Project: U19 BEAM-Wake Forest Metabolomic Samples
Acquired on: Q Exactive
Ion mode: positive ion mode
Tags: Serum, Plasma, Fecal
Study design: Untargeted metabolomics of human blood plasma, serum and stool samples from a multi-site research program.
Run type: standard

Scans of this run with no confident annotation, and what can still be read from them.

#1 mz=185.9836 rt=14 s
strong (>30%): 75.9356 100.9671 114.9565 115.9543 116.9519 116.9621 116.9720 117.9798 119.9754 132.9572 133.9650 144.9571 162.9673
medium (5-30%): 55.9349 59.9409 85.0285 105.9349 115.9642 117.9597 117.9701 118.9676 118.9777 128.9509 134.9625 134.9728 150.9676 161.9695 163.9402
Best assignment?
Reads as inorganic or metal-containing ion. Confidence 0.80.

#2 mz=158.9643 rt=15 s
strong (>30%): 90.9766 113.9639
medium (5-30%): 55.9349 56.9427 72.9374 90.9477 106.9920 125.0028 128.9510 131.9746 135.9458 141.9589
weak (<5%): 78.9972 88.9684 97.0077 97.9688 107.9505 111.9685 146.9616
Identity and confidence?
Reads as inorganic or metal-containing ion. Confidence 0.80.

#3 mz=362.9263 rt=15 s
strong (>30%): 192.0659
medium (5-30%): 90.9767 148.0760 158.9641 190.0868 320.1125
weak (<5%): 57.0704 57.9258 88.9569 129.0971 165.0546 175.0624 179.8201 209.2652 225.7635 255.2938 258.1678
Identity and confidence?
Reads as inorganic or metal-containing ion. This scan alone may not settle the call. Confidence 0.78.

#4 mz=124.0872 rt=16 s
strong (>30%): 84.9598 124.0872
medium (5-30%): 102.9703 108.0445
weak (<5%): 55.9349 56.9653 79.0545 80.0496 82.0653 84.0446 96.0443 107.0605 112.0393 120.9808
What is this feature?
The ion is C6H10N3+. May be an in-source fragment.

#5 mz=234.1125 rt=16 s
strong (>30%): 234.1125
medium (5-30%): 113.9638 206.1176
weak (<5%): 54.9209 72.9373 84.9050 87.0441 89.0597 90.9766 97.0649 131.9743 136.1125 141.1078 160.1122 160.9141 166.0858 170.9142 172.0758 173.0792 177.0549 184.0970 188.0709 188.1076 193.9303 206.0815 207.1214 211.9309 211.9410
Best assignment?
Ion formula probably C13H16NO3+. Confidence 0.80.
Assigned peaks: m/z 234.1125 precursor; m/z 206.1176 C12H16NO2+; m/z 206.0815 C11H12NO3+; m/z 188.1076 C12H14NO+; m/z 188.0709 C11H10NO2+; m/z 184.0970 C9H14NO3+; m/z 177.0549 C10H9O3+; m/z 172.0758 C11H10NO+; m/z 166.0858 C9H12NO2+; m/z 160.1122 C11H14N+; m/z 136.1125 C9H14N+; m/z 97.0649 C6H9O+; m/z 87.0441 C4H7O2+

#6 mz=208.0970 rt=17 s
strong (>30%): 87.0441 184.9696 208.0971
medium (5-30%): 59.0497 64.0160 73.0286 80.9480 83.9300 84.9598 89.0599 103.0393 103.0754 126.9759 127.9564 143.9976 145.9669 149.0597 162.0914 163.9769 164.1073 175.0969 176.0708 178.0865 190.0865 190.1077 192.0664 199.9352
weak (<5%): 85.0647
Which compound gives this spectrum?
Likely formula C11H13NO3 ([M+H]+, ion C11H14NO3+). Confidence 0.78.
Assigned peaks: m/z 208.0971 precursor; m/z 192.0664 C10H10NO3+; m/z 190.0865 C11H12NO2+; m/z 178.0865 C10H12NO2+; m/z 176.0708 C10H10NO2+; m/z 164.1073 C10H14NO+; m/z 162.0914 C10H12NO+; m/z 149.0597 C9H9O2+; m/z 103.0754 C5H11O2+; m/z 103.0393 C4H7O3+; m/z 87.0441 C4H7O2+; m/z 85.0647 C5H9O+; m/z 73.0286 C3H5O2+; m/z 59.0497 C3H7O+

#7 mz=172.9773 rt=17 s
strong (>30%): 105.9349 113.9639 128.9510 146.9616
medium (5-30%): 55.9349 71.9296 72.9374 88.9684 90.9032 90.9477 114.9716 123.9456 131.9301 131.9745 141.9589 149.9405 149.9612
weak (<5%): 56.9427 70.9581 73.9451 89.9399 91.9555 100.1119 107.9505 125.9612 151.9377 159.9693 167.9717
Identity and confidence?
Reads as inorganic or metal-containing ion. Confidence 0.80.

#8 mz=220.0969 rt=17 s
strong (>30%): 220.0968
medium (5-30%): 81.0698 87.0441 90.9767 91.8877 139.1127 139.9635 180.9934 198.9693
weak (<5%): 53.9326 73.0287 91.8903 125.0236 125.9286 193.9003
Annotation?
Ion formula probably C12H14NO3+. This scan alone may not settle the call.

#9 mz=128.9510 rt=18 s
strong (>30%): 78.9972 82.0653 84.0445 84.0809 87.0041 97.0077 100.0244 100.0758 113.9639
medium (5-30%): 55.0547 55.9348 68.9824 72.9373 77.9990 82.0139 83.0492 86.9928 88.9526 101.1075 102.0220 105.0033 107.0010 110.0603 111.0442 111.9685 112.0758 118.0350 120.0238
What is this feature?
No confident formula. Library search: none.

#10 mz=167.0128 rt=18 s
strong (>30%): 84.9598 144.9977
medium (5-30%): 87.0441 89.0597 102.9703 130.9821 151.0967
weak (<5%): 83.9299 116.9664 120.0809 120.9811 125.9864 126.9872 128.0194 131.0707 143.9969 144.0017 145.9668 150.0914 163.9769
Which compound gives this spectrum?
Reads as inorganic or metal-containing ion. Confidence 0.80.

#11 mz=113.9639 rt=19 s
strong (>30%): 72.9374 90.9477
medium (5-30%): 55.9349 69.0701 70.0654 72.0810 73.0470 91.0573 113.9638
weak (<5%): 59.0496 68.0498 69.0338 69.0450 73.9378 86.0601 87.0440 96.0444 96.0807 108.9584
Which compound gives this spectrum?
Probably not a sample metabolite as such: iron adduct ion, FeC2H4NO+. Confidence 0.97.

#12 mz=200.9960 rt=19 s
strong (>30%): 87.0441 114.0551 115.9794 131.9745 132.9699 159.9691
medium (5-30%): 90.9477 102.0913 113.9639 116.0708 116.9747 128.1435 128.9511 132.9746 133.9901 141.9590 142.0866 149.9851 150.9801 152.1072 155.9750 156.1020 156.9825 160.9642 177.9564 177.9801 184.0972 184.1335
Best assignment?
Reads as inorganic or metal-containing ion. Confidence 0.80.

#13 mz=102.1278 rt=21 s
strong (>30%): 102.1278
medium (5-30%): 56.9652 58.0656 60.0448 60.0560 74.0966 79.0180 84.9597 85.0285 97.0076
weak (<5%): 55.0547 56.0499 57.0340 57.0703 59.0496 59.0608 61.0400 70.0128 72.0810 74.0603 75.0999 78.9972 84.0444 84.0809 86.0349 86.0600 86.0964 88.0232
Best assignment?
Likely formula C6H15N ([M+H]+, ion C6H16N+).

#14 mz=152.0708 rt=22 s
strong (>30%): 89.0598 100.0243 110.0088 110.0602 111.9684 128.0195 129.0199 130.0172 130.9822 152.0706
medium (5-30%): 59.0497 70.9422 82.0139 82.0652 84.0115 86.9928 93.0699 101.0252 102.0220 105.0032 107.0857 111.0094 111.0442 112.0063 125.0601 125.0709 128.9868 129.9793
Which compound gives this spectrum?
The ion is C8H10NO2+. Some main peaks are unassigned, so the spectrum may be mixed.

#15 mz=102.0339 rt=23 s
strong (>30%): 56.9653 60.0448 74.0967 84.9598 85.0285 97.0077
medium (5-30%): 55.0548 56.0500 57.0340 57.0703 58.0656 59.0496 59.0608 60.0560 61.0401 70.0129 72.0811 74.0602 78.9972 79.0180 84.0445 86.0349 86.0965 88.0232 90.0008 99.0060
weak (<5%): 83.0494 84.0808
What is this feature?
No confident formula. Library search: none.

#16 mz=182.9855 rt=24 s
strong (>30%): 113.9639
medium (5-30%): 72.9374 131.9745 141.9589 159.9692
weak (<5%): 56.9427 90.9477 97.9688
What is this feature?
Reads as inorganic or metal-containing ion. Confidence 0.80.

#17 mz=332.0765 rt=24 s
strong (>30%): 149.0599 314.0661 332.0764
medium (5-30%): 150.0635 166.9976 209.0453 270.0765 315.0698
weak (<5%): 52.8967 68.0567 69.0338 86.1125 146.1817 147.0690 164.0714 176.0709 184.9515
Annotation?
The ion is C16H14NO7+. This scan alone may not settle the call. Confidence 0.95.
Assigned peaks: m/z 332.0764 precursor; m/z 314.0661 C16H12NO6+; m/z 270.0765 C15H12NO4+; m/z 209.0453 C10H9O5+; m/z 176.0709 C10H10NO2+; m/z 164.0714 C9H10NO2+; m/z 149.0599 C9H9O2+; m/z 69.0338 C4H5O+

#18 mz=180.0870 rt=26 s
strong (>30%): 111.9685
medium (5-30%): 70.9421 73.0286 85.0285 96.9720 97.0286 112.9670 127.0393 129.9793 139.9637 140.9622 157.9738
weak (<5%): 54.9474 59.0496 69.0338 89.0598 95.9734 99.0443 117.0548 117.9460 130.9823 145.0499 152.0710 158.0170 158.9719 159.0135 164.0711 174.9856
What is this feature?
Ion formula probably C6H14NO5+. This scan alone may not settle the call. Some main peaks are unassigned, so the spectrum may be mixed.

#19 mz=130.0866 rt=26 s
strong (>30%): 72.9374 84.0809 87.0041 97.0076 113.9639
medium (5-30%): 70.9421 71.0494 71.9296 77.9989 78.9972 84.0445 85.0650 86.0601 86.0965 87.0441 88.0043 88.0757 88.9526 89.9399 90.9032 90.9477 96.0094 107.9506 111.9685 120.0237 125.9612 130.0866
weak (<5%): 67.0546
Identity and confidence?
Likely formula C6H11NO2 ([M+H]+, ion C6H12NO2+). Some main peaks are unassigned, so the spectrum may be mixed.
